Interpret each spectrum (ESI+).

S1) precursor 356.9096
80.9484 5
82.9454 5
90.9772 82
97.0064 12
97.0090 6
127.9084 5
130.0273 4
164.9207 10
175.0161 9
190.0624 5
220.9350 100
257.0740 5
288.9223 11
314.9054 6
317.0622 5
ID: Reads as inorganic or metal-containing ion. This scan alone may not settle the call. Estimated probability 0.78. RT = 40 s Collision energy 27.5.

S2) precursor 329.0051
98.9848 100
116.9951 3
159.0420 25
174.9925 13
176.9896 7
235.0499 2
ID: Best ion formula, uncertain: C9H19Cl3O4P+. The selected precursor is its M+2 isotope peak. RT = 63 s Collision energy 27.5.

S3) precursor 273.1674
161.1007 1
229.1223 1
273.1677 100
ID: Ion formula C12H26NaO5+; adduct and structure open. Another ion of the same compound would help confirm this. RT = 54 s Collision energy 27.5.

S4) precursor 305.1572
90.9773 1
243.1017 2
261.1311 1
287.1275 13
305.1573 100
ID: Ion formula C12H26NaO7+; adduct and structure open. RT = 50 s Collision energy 27.5.

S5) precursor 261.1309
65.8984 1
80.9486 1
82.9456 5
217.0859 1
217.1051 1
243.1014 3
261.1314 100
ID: Best ion formula, uncertain: C10H22NaO6+. RT = 47 s Collision energy 27.5.

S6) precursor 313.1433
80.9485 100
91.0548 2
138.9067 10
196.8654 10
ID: Ion formula C19H21O4+; adduct and structure open. This scan alone may not settle the call. Some main peaks are unassigned, so the spectrum may be mixed. The spectrum may be mixed. RT = 44 s Collision energy 27.5.

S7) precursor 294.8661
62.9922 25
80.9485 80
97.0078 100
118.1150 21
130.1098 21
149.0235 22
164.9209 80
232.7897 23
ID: Reads as inorganic or metal-containing ion. This scan alone may not settle the call. Estimated probability 0.78. The spectrum may be mixed. RT = 42 s Collision energy 27.5.

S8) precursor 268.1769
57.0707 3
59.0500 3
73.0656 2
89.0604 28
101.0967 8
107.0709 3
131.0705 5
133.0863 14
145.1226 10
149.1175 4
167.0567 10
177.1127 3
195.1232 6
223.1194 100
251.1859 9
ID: Best ion formula, uncertain: C11H26NO6+. This scan alone may not settle the call. RT = 54 s Collision energy 27.5.

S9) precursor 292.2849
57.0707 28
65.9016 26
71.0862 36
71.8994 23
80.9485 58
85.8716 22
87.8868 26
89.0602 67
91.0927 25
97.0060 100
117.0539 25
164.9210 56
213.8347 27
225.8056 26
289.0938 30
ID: Ion formula C16H38NO3+; adduct and structure open. This scan alone may not settle the call. Some main peaks are unassigned, so the spectrum may be mixed. RT = 43 s Collision energy 27.5.

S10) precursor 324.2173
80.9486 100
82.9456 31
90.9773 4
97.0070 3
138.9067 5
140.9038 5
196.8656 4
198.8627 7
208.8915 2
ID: Best ion formula, uncertain: C18H30NO4+. Some main peaks are unassigned, so the spectrum may be mixed. RT = 44 s Collision energy 27.5.

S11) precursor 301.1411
55.0187 15 C3H3O+
58.0660 3
73.0292 7 C3H5O2+
96.9224 3
97.0066 4
113.0603 100 C6H9O2+
140.1435 2
164.9208 7
174.9531 4
191.9797 12
232.0110 5
284.2666 2
301.1420 23 C16H22NaO4+ precursor
ID: Best ion formula, uncertain: C16H22NaO4+. This scan alone may not settle the call. Estimated probability 0.69. The spectrum may be mixed. RT = 65 s Collision energy 27.5.

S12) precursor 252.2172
59.0500 97 C3H7O+
60.0533 31
73.0655 18 C4H9O+
89.0603 64 C4H9O2+
90.0637 16
97.0057 21
97.0086 19
98.9850 12
101.0603 100 C5H9O2+
101.0966 37 C6H13O+
103.0759 14 C5H11O2+
117.0917 17 C6H13O2+
118.0949 12
131.0491 12
133.0651 35
149.1176 17 C7H17O3+
151.0971 12 C6H15O4+
192.1083 16
ID: Likely formula C12H26O4 ([M+NH4]+, ion C12H30NO4+). Estimated probability 0.76. The spectrum may be mixed. RT = 56 s Collision energy 27.5.

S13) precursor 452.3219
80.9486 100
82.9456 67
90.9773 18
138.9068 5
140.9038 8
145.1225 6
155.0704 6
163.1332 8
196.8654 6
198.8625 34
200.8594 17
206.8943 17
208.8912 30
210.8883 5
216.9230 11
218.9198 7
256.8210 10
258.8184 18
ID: Ion formula C22H46NO8+; adduct and structure open. This scan alone may not settle the call. Some main peaks are unassigned, so the spectrum may be mixed. RT = 44 s Collision energy 27.5.

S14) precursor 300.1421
58.0659 5 C3H8N+
69.0706 4 C5H9+
89.0604 47 C4H9O2+
91.0548 3 C7H7+
97.0066 6
107.0706 4 C4H11O3+
114.0554 5 C5H8NO2+
133.0862 35 C6H13O3+
144.0658 4 C6H10NO3+
149.1175 6 C7H17O3+
159.0827 4
177.1125 8 C8H17O4+
218.1390 25 C10H20NO4+ (C2H3NaO2 lost)
240.0848 11 C9H15NNaO5+ (C3H8O lost)
265.1440 3
283.1752 14
283.2636 11
300.1420 100 C12H23NNaO6+ precursor
ID: Best ion formula, uncertain: C12H23NNaO6+. Another ion of the same compound would help confirm this. Estimated probability 0.76. The spectrum may be mixed. RT = 56 s Collision energy 27.5.

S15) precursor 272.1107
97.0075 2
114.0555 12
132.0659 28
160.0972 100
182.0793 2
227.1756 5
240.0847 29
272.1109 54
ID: Mass differences fit CH4O to 240.0847. Small ions: 160.0972 C7H14NO3+, 132.0659 C5H10NO3+, 114.0555 C5H8NO2+. Ranked ion formulas (unconfirmed): C10H19NNaO6+ 0.45. RT = 52 s Collision energy 27.5.

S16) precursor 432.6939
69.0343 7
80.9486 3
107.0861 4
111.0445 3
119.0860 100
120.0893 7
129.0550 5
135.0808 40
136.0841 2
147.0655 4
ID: Reads as inorganic or metal-containing ion. This scan alone may not settle the call. Estimated probability 0.78. The spectrum may be mixed. RT = 69 s Collision energy 27.5.

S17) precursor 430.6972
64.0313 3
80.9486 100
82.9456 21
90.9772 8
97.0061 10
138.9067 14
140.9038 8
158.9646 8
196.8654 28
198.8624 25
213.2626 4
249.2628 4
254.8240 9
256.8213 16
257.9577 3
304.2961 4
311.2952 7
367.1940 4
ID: Reads as inorganic or metal-containing ion. Estimated probability 0.80. RT = 69 s Collision energy 27.5.

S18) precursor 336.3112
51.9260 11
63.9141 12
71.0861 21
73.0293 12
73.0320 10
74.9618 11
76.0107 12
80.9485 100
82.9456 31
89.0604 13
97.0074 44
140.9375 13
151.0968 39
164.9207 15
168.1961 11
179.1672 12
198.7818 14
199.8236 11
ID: Best ion formula, uncertain: C18H42NO4+. This scan alone may not settle the call. Some main peaks are unassigned, so the spectrum may be mixed. RT = 42 s Collision energy 27.5.

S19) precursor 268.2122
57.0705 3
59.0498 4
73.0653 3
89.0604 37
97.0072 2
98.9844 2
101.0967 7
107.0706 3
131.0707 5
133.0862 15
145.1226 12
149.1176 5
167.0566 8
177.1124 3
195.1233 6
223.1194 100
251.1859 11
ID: Ion formula C12H30NO5+; adduct and structure open. The spectrum may be mixed. RT = 55 s Collision energy 27.5.

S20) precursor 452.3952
57.0707 10 C4H9+
80.9486 13
89.0604 73
97.0068 13
101.0967 9 C6H13O+
107.0708 15 C4H11O3+
133.0861 26
145.1225 71 C8H17O2+
149.0237 11
149.1174 17 C7H17O3+
155.0705 60 C8H11O3+
157.0864 13 C8H13O3+
163.1332 100 C8H19O3+
173.0812 15 C8H13O4+
217.1071 30
255.1601 24
261.1339 17
317.1963 40
ID: Likely formula C24H50O6 ([M+NH4]+, ion C24H54NO6+). This scan alone may not settle the call. Estimated probability 0.75. The spectrum may be mixed. RT = 43 s Collision energy 27.5.
Candidates for C24H50O6 [M+NH4]+, with the chance of each: 0.21 CCCCCCCCCCCCCCOCCOCCOCCOCCOCCO | 0.06 CCCCCCCCCCOCCOCCOCCOCCOCCOCCCC | 0.73 other

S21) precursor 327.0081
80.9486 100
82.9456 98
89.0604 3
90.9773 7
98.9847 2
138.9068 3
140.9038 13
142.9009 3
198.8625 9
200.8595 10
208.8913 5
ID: Reads as inorganic or metal-containing ion. Estimated probability 0.80. The spectrum may be mixed. RT = 46 s Collision energy 27.5.

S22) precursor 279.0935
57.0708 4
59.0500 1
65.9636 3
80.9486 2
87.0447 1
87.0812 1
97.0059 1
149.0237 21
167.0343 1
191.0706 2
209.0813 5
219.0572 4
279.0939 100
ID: Ion formula C18H16OP+; adduct and structure open. This scan alone may not settle the call. RT = 60 s Collision energy 27.5.

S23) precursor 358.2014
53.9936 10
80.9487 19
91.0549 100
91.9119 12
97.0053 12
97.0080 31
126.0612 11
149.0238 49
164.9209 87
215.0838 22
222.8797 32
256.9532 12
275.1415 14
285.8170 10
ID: Best ion formula, uncertain: C21H28NO4+. This scan alone may not settle the call. Some main peaks are unassigned, so the spectrum may be mixed. RT = 41 s Collision energy 27.5.

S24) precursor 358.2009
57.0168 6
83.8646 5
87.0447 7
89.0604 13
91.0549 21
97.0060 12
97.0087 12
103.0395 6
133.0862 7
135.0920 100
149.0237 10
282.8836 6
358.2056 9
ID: Best ion formula, uncertain: C21H28NO4+. This scan alone may not settle the call. The spectrum may be mixed. RT = 61 s Collision energy 27.5.

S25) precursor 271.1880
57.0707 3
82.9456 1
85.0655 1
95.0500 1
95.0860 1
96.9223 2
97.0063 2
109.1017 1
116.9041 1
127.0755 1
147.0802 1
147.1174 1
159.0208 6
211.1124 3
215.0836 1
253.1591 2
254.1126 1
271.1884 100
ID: Best ion formula, uncertain: C13H28NaO4+. Another ion of the same compound would help confirm this. RT = 68 s Collision energy 27.5.

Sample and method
Sample origin: Homo sapiens
Instrument: Thermo Q Exactive Orbitrap
Time: day 12
Method: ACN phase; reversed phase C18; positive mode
Extract: ACN phase
Strain: TERT-hWA
Treatment: adipogenic differentiation cocktail
Material: Adipocyte spheroids
Dataset: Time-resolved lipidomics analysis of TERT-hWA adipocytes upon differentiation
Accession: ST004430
